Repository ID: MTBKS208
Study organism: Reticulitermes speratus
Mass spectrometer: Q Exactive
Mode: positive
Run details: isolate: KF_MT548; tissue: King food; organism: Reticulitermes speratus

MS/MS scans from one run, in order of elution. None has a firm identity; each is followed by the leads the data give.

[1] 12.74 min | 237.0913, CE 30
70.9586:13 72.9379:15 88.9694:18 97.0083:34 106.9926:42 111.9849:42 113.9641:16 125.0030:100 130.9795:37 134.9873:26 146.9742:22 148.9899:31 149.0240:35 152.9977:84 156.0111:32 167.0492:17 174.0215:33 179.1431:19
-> Unassigned. The spectrum may be mixed.

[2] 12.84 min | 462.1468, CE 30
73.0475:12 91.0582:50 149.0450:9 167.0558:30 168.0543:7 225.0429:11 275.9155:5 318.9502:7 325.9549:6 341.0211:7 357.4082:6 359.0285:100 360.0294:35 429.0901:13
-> Likely siloxane background ion. (p = 0.95)

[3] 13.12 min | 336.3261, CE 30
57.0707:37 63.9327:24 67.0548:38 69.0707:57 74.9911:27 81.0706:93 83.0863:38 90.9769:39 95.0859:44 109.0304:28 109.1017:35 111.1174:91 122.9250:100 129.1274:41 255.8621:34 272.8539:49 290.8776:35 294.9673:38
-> The ion is C22H42NO+. A better scan would help confirm this. (p = 0.95) The spectrum may be mixed.
Assigned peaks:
  129.1274 C8H17O+
  111.1174 C8H15+
  109.1017 C8H13+
  95.0859 C7H11+
  83.0863 C6H11+
  81.0706 C6H9+
  69.0707 C5H9+
  67.0548 C5H7+
  57.0707 C4H9+

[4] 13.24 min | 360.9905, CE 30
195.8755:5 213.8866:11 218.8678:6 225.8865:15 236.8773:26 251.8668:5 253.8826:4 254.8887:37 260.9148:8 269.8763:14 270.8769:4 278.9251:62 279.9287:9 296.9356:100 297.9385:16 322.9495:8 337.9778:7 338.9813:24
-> Likely inorganic or metal-containing ion. (p = 0.80)

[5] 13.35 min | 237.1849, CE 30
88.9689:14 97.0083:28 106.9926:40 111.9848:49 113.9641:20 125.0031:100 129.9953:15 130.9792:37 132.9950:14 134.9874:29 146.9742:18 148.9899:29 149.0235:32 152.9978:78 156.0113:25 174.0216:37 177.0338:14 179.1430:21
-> Best ion formula, uncertain: C15H25O2+. The call may need more than this one scan. Some main peaks are unassigned, so the spectrum may be mixed. The spectrum may be mixed.

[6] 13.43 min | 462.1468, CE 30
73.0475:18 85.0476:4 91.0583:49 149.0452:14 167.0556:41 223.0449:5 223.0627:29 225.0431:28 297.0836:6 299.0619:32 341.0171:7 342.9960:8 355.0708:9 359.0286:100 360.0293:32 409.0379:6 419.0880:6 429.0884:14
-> Likely siloxane background ion. (p = 0.95)

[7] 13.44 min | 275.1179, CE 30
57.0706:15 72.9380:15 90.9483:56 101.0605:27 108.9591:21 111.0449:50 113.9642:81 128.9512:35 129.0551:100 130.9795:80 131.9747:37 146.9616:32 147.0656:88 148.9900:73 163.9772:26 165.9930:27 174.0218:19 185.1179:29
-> Likely iron adduct ion: FeC11H25NO3+. (p = 0.91)

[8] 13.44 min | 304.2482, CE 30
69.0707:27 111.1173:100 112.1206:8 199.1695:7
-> [M+NH4]+ of C16H30O4, probably 2,2,4-Trimethyl-1,3-pentadienol diisobutyrate, CC(C)C(=O)OCC(C)(C)C(OC(=O)C(C)C)C(C)C. Class: Carboxylic acids and derivatives. (p = 0.87).
Assigned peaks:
  199.1695 C12H23O2+
  111.1173 C8H15+
  69.0707 C5H9+
Structure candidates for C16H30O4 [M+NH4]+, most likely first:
  2,2,4-Trimethyl-1,3-pentadienol diisobutyrate, CC(C)C(=O)OCC(C)(C)C(OC(=O)C(C)C)C(C)C (87%)
  (3-butanoyloxy-2,2,4-trimethylpentyl) butanoate, CCCC(=O)OCC(C)(C)C(OC(=O)CCC)C(C)C (4%)
  other (9%)
